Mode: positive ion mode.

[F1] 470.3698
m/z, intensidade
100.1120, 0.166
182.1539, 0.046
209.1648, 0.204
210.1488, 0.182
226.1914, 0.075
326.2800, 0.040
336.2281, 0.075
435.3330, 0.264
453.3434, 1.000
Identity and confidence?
Tentatively O=C1CCCCC(=O)NCCCCCCNC(=O)CCCCC(=O)NCCCCCCN1 (C24H44N4O4, [M+NH4]+). Retention time: 282 s.
Assigned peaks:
  100.1120 C6H14N+
  182.1539 C11H20NO+
  209.1648 C12H21N2O+
  210.1488 C12H20NO2+
  226.1914 C12H24N3O+
  326.2800 C18H36N3O2+
  435.3330 C24H43N4O3+ (loss of H2O + NH3)
  453.3434 C24H45N4O4+ (loss of NH3)
Possible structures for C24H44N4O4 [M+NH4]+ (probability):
  O=C1CCCCC(=O)NCCCCCCNC(=O)CCCCC(=O)NCCCCCCN1 0.68
  none of these 0.32

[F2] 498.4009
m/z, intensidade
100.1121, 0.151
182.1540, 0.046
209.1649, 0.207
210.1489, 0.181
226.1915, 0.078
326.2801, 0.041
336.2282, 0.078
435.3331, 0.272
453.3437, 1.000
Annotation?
Best ion formula, uncertain: C25H56NO8+. The call may need more than this one scan. Retention time: 283 s.
Assigned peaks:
  182.1540 C11H20NO+
  210.1489 C12H20NO2+
  435.3331 C23H47O7+ (loss of C2H9NO)
  453.3437 C23H49O8+ (loss of C2H7N)
Possible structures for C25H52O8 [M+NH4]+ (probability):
  CCCCCCCCCCCOCCOCCOCCOCCOCCOCCOCCO 0.35
  none of these 0.65

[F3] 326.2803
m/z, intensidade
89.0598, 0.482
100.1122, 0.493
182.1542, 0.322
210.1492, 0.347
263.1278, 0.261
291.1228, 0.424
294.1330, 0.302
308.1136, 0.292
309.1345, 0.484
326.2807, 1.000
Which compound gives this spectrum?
The ion is C18H36N3O2+. This scan alone may not settle the call. Retention time: 283 s.

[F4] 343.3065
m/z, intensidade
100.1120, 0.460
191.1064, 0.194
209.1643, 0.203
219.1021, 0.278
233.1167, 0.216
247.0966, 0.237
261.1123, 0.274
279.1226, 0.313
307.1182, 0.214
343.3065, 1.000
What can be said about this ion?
Best ion formula, uncertain: C18H39N4O2+. Another ion of the same compound would help confirm this. Retention time: 283 s.

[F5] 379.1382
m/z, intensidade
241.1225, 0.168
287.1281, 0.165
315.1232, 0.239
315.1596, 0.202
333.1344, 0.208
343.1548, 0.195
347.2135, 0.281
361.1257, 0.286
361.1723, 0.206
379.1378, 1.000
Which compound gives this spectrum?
Best ion formula, uncertain: C19H23O8+. Retention time: 285 s.
Assigned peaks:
  241.1225 C16H17O2+
  287.1281 C17H19O4+ (loss of C2H4O4)
  315.1232 C18H19O5+ (loss of CH2O2 + H2O)
  333.1344 C18H21O6+ (loss of CH2O2)
  379.1378 C19H23O8+ (precursor)

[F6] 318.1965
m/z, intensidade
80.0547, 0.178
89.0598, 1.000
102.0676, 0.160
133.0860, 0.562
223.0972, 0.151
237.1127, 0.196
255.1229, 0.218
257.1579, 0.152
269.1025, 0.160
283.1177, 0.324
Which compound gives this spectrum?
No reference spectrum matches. No confident formula. Fragments with one fitting formula: 89.0598 C4H9O2+. Possible markers: 89.0598 (polyethylene glycol unit). Retention time: 285 s.

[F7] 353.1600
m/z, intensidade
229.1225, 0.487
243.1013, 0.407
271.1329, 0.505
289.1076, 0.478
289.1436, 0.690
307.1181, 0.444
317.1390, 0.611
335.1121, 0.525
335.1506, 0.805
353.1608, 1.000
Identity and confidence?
Ion C18H25O7+, likely [M+H]+ of C18H24O7; structure open. Retention time: 286 s.
Assigned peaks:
  229.1225 C15H17O2+
  243.1013 C15H15O3+
  271.1329 C17H19O3+ (loss of CH6O4)
  289.1076 C16H17O5+ (loss of C2H8O2)
  289.1436 C17H21O4+ (loss of CH2O2 + H2O)
  307.1181 C16H19O6+ (loss of C2H6O)
  317.1390 C18H21O5+ (loss of 2 H2O)
  353.1608 C18H25O7+ (precursor)
Possible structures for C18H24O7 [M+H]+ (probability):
  CC1C(=O)OC2CC34C5CC(C(C)(C)C)C3C(O)OC4(C(=O)O5)C21O 0.08
  CC(O)C1OC(=O)CC2C1CC1OC(=O)C3(C)C(O)C4OC4C2(C)C13 (in silico) 0.05
  C=C(C)C1C2OC(=O)C1C1(O)C3OC3C3(CCC(C)(O)O3)C1(C)C2O 0.04
  none of these 0.83

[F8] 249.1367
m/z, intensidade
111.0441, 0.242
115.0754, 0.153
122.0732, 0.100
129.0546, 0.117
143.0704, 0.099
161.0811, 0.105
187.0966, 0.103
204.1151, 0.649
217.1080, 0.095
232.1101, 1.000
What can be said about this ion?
Best ion formula, uncertain: C11H22ClN2O2+. Retention time: 289 s.
Assigned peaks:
  111.0441 C6H7O2+
  115.0754 C6H11O2+
  122.0732 C5H13ClN+
  204.1151 C10H19ClNO+ (loss of CH3NO)
  232.1101 C11H19ClNO2+ (loss of NH3)
Possible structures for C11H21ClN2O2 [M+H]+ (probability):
  NC(=O)CCCCC(=O)NCCCCCCl (in silico) 0.21
  none of these 0.79

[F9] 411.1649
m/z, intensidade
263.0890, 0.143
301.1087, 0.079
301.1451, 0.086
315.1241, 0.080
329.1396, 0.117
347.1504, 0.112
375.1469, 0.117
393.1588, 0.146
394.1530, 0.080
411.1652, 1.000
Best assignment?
The ion is C20H27O9+. Retention time: 291 s.

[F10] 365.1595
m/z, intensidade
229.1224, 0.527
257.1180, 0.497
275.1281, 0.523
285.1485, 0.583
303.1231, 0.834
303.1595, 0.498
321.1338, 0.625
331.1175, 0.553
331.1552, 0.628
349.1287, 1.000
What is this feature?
Ion C19H25O7+, likely [M+H]+ of C19H24O7; structure open. Retention time: 291 s.
Assigned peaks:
  229.1224 C15H17O2+
  257.1180 C16H17O3+
  275.1281 C16H19O4+ (loss of C3H6O3)
  285.1485 C18H21O3+ (loss of CH4O4)
  303.1231 C17H19O5+ (loss of C2H6O2)
  303.1595 C18H23O4+ (loss of CH2O3)
  321.1338 C17H21O6+ (loss of C2H4O)
  331.1175 C18H19O6+ (loss of CH6O)
  349.1287 C18H21O7+ (loss of CH4)

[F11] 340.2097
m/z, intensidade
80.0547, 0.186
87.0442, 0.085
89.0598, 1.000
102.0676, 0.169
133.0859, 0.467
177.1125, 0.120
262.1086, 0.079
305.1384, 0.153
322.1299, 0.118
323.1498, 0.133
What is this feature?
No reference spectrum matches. No confident formula. Fragments with one fitting formula: 133.0859 C6H13O3+, 89.0598 C4H9O2+, 87.0442 C4H7O2+. Possible markers: 133.0859 (polyethylene glycol unit), 89.0598 (polyethylene glycol unit). Retention time: 292 s.

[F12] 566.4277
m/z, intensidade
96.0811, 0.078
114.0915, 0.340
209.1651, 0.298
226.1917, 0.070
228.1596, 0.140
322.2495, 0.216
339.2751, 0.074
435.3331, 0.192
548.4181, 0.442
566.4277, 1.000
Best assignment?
Tentatively O=C1CCCCCNC(=O)CCCCCNC(=O)CCCCCNC(=O)CCCCCNC(=O)CCCCCN1 (C30H55N5O5, [M+H]+). Retention time: 293 s.
Assigned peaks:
  96.0811 C6H10N+
  114.0915 C6H12NO+
  209.1651 C12H21N2O+
  226.1917 C12H24N3O+
  228.1596 C12H22NO3+
  322.2495 C18H32N3O2+
  339.2751 C18H35N4O2+
  435.3331 C24H43N4O3+
  548.4181 C30H54N5O4+ (loss of H2O)
  566.4277 C30H56N5O5+ (precursor)
Possible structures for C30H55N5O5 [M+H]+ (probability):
  O=C1CCCCCNC(=O)CCCCCNC(=O)CCCCCNC(=O)CCCCCNC(=O)CCCCCN1 0.58
  none of these 0.42

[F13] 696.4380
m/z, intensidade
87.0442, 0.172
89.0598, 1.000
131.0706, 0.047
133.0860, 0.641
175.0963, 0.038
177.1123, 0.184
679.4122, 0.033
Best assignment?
Likely HO-PEG15-OH, OCCOCCOCCOCCOCCOCCOCCOCCOCCOCCOCCOCCOCCOCCOCCO (C30H62O16, [M+NH4]+). Class: Organooxygen compounds. Retention time: 294 s.
Assigned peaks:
  87.0442 C4H7O2+
  89.0598 C4H9O2+ (*CCOCCO)
  131.0706 C6H11O3+
  133.0860 C6H13O3+ (*CCOCCOCCO)
  177.1123 C8H17O4+ (*CCOCCOCCOCCO)
Possible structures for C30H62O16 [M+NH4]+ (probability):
  HO-PEG15-OH, OCCOCCOCCOCCOCCOCCOCCOCCOCCOCCOCCOCCOCCOCCOCCO 0.89
  none of these 0.11

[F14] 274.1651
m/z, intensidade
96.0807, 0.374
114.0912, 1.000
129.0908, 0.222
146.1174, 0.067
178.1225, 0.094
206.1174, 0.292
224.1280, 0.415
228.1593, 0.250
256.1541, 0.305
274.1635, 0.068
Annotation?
Tentatively 6-[(6-methoxy-6-oxohexyl)amino]-6-oxohexanoic acid, COC(=O)CCCCCNC(=O)CCCCC(=O)O (C13H23NO5, [M+H]+). Class: Fatty Acyls. Retention time: 295 s.
Assigned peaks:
  96.0807 C6H10N+
  114.0912 C6H12NO+
  129.0908 C7H13O2+
  146.1174 C7H16NO2+
  178.1225 C11H16NO+ (loss of C2H8O4)
  206.1174 C12H16NO2+ (loss of CH8O3)
  224.1280 C12H18NO3+ (loss of CH6O2)
  228.1593 C12H22NO3+ (loss of CH2O2)
  256.1541 C13H22NO4+ (loss of H2O)
  274.1635 C13H24NO5+ (precursor)
Possible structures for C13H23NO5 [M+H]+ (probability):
  6-[(6-methoxy-6-oxohexyl)amino]-6-oxohexanoic acid, COC(=O)CCCCCNC(=O)CCCCC(=O)O 0.67
  none of these 0.33

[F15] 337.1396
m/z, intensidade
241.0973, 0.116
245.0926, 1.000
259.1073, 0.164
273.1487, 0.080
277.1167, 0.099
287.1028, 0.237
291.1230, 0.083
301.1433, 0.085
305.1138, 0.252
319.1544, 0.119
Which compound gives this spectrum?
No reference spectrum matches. Tentative formulas, best first: C16H21N2O6+ 0.43. Losses from the precursor: CH4O to 305.1138. Retention time: 297 s.

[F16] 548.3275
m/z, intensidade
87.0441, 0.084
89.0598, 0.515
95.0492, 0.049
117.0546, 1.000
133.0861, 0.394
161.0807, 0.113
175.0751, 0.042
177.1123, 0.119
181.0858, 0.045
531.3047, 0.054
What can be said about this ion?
Likely COC(=O)COCCOCCOCCOCCOCCOCCOCCOCCOCCOCCO (C23H46O13, [M+NH4]+). Retention time: 299 s.
Assigned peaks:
  87.0441 C4H7O2+
  89.0598 C4H9O2+ (*CCOCCO)
  95.0492 C6H7O+
  117.0546 C5H9O3+
  133.0861 C6H13O3+ (*CCOCCOCCO)
  161.0807 C7H13O4+
  175.0751 C11H11O2+
  177.1123 C8H17O4+ (*CCOCCOCCOCCO)
  181.0858 C10H13O3+
Possible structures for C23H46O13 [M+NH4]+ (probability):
  COC(=O)COCCOCCOCCOCCOCCOCCOCCOCCOCCOCCO 0.72
  O=C(O)CCOCCOCCOCCOCCOCCOCCOCCOCCOCCOCCO 0.04
  none of these 0.24

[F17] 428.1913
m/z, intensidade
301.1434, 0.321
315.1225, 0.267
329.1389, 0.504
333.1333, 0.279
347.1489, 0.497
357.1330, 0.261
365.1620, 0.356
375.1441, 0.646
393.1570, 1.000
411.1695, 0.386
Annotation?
Ion C20H30NO9+, likely [M+NH4]+ of C20H26O9; structure open. Retention time: 300 s.
Assigned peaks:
  301.1434 C18H21O4+
  315.1225 C18H19O5+
  329.1389 C19H21O5+ (loss of CH9NO4)
  333.1333 C18H21O6+ (loss of C2H9NO3)
  347.1489 C19H23O6+ (loss of CH7NO3)
  357.1330 C20H21O6+ (loss of H9NO3)
  375.1441 C20H23O7+ (loss of 2 H2O + NH3)

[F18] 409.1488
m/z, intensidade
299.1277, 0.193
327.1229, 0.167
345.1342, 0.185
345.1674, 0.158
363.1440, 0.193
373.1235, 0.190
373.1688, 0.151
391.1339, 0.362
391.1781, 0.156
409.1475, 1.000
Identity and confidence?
Best ion formula, uncertain: C20H25O9+. Retention time: 301 s.
Assigned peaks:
  299.1277 C18H19O4+
  327.1229 C19H19O5+ (loss of CH6O4)
  345.1342 C19H21O6+ (loss of CH2O2 + H2O)
  363.1440 C19H23O7+ (loss of CH2O2)
  409.1475 C20H25O9+ (precursor)

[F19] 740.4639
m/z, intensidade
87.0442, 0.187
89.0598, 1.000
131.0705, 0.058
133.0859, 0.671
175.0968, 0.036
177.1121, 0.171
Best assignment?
Likely HO-PEG16-OH, OCCOCCOCCOCCOCCOCCOCCOCCOCCOCCOCCOCCOCCOCCOCCOCCO (C32H66O17, [M+NH4]+). Class: Organooxygen compounds. Retention time: 301 s.
Assigned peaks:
  87.0442 C4H7O2+
  89.0598 C4H9O2+ (*CCOCCO)
  131.0705 C6H11O3+
  133.0859 C6H13O3+ (*CCOCCOCCO)
  177.1121 C8H17O4+ (*CCOCCOCCOCCO)
Possible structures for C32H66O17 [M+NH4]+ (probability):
  HO-PEG16-OH, OCCOCCOCCOCCOCCOCCOCCOCCOCCOCCOCCOCCOCCOCCOCCOCCO 0.84
  none of these 0.16

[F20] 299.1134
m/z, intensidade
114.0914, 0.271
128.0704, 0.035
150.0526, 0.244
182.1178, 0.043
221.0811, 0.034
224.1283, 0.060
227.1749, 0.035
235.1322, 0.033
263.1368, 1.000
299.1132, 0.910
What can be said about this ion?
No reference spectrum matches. No confident formula. Losses from the precursor: HCl to 263.1368. Fragments with one fitting formula: 114.0914 C6H12NO+. Retention time: 303 s.

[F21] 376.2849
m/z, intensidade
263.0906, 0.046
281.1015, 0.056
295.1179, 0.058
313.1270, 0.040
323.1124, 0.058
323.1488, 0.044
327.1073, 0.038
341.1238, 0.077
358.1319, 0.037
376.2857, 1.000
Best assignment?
Best ion formula, uncertain: C23H38NO3+. Retention time: 304 s.

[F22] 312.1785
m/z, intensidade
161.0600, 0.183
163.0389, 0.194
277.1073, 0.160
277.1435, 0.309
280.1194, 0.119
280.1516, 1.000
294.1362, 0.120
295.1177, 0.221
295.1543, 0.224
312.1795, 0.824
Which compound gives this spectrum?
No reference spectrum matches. No confident formula. Losses from the precursor: CH4O to 280.1516. Retention time: 308 s.

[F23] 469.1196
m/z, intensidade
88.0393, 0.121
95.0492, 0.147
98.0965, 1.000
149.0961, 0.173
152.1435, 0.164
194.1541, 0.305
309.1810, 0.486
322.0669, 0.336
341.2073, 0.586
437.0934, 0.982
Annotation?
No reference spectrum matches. No confident formula. Losses from the precursor: CH4O to 437.0934. Fragments with one fitting formula: 152.1435 C10H18N+, 149.0961 C10H13O+, 98.0965 C6H12N+, 95.0492 C6H7O+, 88.0393 C3H6NO2+. Retention time: 308 s.

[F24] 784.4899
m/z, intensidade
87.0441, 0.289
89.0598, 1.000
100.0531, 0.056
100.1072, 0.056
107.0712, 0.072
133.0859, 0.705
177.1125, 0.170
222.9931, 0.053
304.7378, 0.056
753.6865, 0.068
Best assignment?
Likely HO-PEG17-OH, OCCOCCOCCOCCOCCOCCOCCOCCOCCOCCOCCOCCOCCOCCOCCOCCOCCO (C34H70O18, [M+NH4]+). Class: Organooxygen compounds. Retention time: 309 s.
Assigned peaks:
  87.0441 C4H7O2+
  89.0598 C4H9O2+ (*CCOCCO)
  107.0712 C4H11O3+ (*OCCOCCO)
  133.0859 C6H13O3+ (*CCOCCOCCO)
  177.1125 C8H17O4+ (*CCOCCOCCOCCO)
  222.9931 C2H7O12+
Possible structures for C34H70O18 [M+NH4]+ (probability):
  HO-PEG17-OH, OCCOCCOCCOCCOCCOCCOCCOCCOCCOCCOCCOCCOCCOCCOCCOCCOCCO 0.86
  none of these 0.14

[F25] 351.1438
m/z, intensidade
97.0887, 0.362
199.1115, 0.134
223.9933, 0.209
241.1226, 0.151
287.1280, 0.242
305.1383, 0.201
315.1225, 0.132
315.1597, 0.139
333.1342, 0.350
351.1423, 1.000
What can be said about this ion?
Ion C18H23O7+, likely [M+H]+ of C18H22O7; structure open. Retention time: 310 s.
Assigned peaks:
  199.1115 C14H15O+
  241.1226 C16H17O2+
  287.1280 C17H19O4+ (loss of CH2O2 + H2O)
  305.1383 C17H21O5+ (loss of CH2O2)
  315.1225 C18H19O5+ (loss of 2 H2O)
  333.1342 C18H21O6+ (loss of H2O)
  351.1423 C18H23O7+ (precursor)

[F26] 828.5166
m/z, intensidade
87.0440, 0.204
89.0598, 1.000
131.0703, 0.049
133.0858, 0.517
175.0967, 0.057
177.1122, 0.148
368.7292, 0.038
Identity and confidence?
Tentatively OCCOCCOCCOCCOCCOCCOCCOCCOCCOCCOCCOCCOCCOCCOCCOCCOCCOCCO (C36H74O19, [M+NH4]+). Class: Organooxygen compounds. Retention time: 314 s.
Assigned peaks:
  87.0440 C4H7O2+
  89.0598 C4H9O2+
  131.0703 C6H11O3+
  133.0858 C6H13O3+
  175.0967 C8H15O4+
  177.1122 C8H17O4+
Possible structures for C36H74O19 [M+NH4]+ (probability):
  OCCOCCOCCOCCOCCOCCOCCOCCOCCOCCOCCOCCOCCOCCOCCOCCOCCOCCO 0.70
  none of these 0.30

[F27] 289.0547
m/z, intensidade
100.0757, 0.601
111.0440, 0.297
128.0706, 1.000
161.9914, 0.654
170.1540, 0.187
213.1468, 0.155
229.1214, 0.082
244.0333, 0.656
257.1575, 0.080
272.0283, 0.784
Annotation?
Best ion formula, uncertain: C11H18BrN2O2+. Retention time: 317 s.
Assigned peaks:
  100.0757 C5H10NO+
  111.0440 C6H7O2+
  128.0706 C6H10NO2+
  161.9914 C5H9BrN+
  244.0333 C10H15BrNO+ (loss of CH3NO)
  272.0283 C11H15BrNO2+ (loss of NH3)

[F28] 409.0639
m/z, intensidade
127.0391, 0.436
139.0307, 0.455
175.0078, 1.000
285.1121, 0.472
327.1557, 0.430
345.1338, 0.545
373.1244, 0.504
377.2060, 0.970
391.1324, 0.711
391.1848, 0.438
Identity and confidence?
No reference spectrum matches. No confident formula. Fragments with one fitting formula: 127.0391 C6H7O3+. Retention time: 317 s.

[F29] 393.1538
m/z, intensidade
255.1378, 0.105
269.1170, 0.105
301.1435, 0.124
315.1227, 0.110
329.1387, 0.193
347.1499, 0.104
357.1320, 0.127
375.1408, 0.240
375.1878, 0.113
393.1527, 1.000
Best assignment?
The ion is C20H25O8+. Retention time: 318 s.
Assigned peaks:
  255.1378 C17H19O2+
  269.1170 C17H17O3+
  301.1435 C18H21O4+ (loss of C2H4O4)
  315.1227 C18H19O5+ (loss of C2H6O3)
  329.1387 C19H21O5+ (loss of CH2O2 + H2O)
  347.1499 C19H23O6+ (loss of CH2O2)
  393.1527 C20H25O8+ (precursor)

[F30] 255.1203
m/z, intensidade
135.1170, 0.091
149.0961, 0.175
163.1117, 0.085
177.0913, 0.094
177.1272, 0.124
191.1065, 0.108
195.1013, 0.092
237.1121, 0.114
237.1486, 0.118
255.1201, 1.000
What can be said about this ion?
Best ion formula, uncertain: C11H20NaO5+. The call may need more than this one scan. Retention time: 319 s.
Assigned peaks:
  135.1170 C10H15+
  149.0961 C10H13O+
  163.1117 C11H15O+ (loss of H5NaO4)
  177.0913 C11H13O2+ (loss of H7NaO3)
  195.1013 C11H15O3+ (loss of H5NaO2)
  255.1201 C11H20NaO5+ (precursor)

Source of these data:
Source given for the study: environmental samples
Instrument: Q Exactive
Run details: setting: dark incubation experiment; material: seawater dissolved organic matter extract; extract: PPL solid-phase extraction, methanol eluate
Study: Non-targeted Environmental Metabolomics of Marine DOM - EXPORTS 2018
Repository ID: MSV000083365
